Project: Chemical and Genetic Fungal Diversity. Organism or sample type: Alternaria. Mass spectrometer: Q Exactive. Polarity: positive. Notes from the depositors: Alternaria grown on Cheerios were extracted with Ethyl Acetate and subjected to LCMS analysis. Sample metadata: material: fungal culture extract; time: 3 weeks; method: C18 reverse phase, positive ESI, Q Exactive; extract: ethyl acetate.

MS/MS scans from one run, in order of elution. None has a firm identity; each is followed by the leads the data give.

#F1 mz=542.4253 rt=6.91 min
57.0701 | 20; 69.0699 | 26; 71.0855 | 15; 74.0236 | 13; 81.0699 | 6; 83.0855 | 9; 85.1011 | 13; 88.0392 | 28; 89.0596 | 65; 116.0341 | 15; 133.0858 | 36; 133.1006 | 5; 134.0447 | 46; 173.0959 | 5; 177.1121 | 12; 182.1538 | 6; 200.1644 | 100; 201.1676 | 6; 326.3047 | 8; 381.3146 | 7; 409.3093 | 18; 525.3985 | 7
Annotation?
Tentative composition C27H60NO9+. Class: Organooxygen compounds.
Assigned peaks: 525.3985 C27H57O9+ (NH3 lost); 200.1644 C11H22NO2+; 182.1538 C11H20NO+; 177.1121 C8H17O4+; 173.0959 C12H13O+; 133.1006 C10H13+; 133.0858 C6H13O3+; 89.0596 C4H9O2+; 85.1011 C6H13+; 83.0855 C6H11+; 81.0699 C6H9+; 71.0855 C5H11+; 69.0699 C5H9+; 57.0701 C4H9+

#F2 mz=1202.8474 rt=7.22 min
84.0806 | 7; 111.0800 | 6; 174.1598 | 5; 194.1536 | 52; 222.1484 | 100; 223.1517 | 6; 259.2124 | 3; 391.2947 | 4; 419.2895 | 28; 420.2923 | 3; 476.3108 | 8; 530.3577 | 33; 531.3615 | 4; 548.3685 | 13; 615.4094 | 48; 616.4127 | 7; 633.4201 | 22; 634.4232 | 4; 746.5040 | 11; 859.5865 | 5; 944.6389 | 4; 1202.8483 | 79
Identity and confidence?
Tentatively Leucinostatin NPDG B, CCC(=O)CCCC(C)CC(NC(=O)C1CC(C)CN1C(=O)C=CC(C)CC)C(=O)NC(C(=O)NC(C)(C)C(=O)NC(CC(C)C)C(=O)NC(CC(C)C)C(=O)NC(C)(C)C(=O)NC(C)(C)C(=O)NCCC(=O)NC(C)CN(C)C)C(O)C(C)C or a related isomer (C62H111N11O12, [M+H]+).
Possible structures for C62H111N11O12 [M+H]+ (probability): Leucinostatin NPDG B, CCC(=O)CCCC(C)CC(NC(=O)C1CC(C)CN1C(=O)C=CC(C)CC)C(=O)NC(C(=O)NC(C)(C)C(=O)NC(CC(C)C)C(=O)NC(CC(C)C)C(=O)NC(C)(C)C(=O)NC(C)(C)C(=O)NCCC(=O)NC(C)CN(C)C)C(O)C(C)C, p=0.25; not listed, p=0.75
Assigned peaks: 1202.8483 C62H112N11O12+ precursor; 859.5865 C41H79N8O11+; 476.3108 C26H42N3O5+; 419.2895 C24H39N2O4+; 222.1484 C13H20NO2+; 194.1536 C12H20NO+; 174.1598 C8H20N3O+; 111.0800 C7H11O+; 84.0806 C5H10N+

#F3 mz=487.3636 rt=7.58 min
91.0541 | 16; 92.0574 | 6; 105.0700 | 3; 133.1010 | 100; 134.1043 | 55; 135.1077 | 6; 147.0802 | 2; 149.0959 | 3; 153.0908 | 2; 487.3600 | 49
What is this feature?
Small ions: 133.1010 C10H13+, 91.0541 C7H7+. Ranked ion formulas (unconfirmed): C28H47N4O3+ (score 0.44, explains 87%).

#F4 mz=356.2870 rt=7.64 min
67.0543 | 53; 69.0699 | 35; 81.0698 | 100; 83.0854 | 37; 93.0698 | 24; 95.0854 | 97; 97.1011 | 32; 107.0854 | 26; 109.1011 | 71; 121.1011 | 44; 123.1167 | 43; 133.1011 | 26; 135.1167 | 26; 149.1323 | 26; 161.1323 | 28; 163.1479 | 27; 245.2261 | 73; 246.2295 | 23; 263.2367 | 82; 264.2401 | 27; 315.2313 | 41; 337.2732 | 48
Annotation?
Tentative composition C21H39O4+. What was isolated is the M+1 isotope of that ion.

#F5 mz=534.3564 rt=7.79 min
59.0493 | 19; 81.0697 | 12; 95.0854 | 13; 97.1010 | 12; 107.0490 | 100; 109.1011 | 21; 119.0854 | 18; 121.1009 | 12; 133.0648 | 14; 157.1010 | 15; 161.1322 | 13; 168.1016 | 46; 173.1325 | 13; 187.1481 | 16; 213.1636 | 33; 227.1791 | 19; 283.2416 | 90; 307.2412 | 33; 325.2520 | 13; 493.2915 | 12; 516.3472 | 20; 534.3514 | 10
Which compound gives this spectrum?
Ranked ion formulas (unconfirmed): C34H48NO4+ (score 0.68, explains 96%); C27H53NO7P+ (score 0.31, explains 92%). Assuming C34H48NO4+: fragment formulas: 516.3472 C34H46NO3+, 325.2520 C23H33O+, 307.2412 C23H31+, 283.2416 C21H31+, 227.1791 C17H23+, 213.1636 C16H21+, 187.1481 C14H19+, 173.1325 C13H17+, 168.1016 C9H14NO2+, 161.1322 C12H17+, 157.1010 C12H13+, 133.0648 C9H9O+, 119.0854 C9H11+, 109.1011 C8H13+, 107.0490 C7H7O+, 97.1010 C7H13+, 95.0854 C7H11+, 81.0697 C6H9+, 59.0493 C3H7O+.

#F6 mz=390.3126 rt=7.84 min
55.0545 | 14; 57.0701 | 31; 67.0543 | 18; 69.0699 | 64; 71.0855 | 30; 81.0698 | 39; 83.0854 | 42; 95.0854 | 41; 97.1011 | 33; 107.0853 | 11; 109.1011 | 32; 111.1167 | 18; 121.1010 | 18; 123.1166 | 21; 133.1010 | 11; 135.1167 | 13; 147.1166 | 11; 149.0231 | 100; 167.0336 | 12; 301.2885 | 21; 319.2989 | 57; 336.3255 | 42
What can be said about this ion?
Small ions: 147.1166 C11H15+, 135.1167 C10H15+, 133.1010 C10H13+, 111.1167 C8H15+, 109.1011 C8H13+, 107.0853 C8H11+, 97.1011 C7H13+, 95.0854 C7H11+, 83.0854 C6H11+, 81.0698 C6H9+, 71.0855 C5H11+, 69.0699 C5H9+, 67.0543 C5H7+, 57.0701 C4H9+, 55.0545 C4H7+.

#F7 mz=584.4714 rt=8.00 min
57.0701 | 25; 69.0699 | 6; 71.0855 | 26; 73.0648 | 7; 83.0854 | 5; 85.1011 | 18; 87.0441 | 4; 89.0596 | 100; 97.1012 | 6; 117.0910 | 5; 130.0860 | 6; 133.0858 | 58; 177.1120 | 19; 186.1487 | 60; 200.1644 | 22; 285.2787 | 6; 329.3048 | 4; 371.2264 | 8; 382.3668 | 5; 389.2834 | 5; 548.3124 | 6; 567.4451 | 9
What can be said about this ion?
Tentative composition C30H66NO9+. This scan alone may not settle the call.
Assigned peaks: 567.4451 C30H63O9+ (NH3 lost); 371.2264 C16H35O9+; 285.2787 C18H37O2+; 200.1644 C11H22NO2+; 186.1487 C10H20NO2+; 177.1120 C8H17O4+; 133.0858 C6H13O3+; 117.0910 C6H13O2+; 97.1012 C7H13+; 89.0596 C4H9O2+; 87.0441 C4H7O2+; 85.1011 C6H13+; 83.0854 C6H11+; 73.0648 C4H9O+; 71.0855 C5H11+; 69.0699 C5H9+; 57.0701 C4H9+

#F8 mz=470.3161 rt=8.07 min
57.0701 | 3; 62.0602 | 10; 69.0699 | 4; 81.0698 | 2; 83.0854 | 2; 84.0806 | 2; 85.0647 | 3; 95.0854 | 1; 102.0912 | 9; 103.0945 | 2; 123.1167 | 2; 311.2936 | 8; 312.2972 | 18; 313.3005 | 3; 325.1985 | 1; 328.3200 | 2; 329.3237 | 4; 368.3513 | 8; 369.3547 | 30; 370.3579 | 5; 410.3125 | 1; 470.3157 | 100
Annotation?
Small ions: 102.0912 C5H12NO+, 85.0647 C5H9O+, 84.0806 C5H10N+, 83.0854 C6H11+, 81.0698 C6H9+, 69.0699 C5H9+, 62.0602 C2H8NO+, 57.0701 C4H9+.
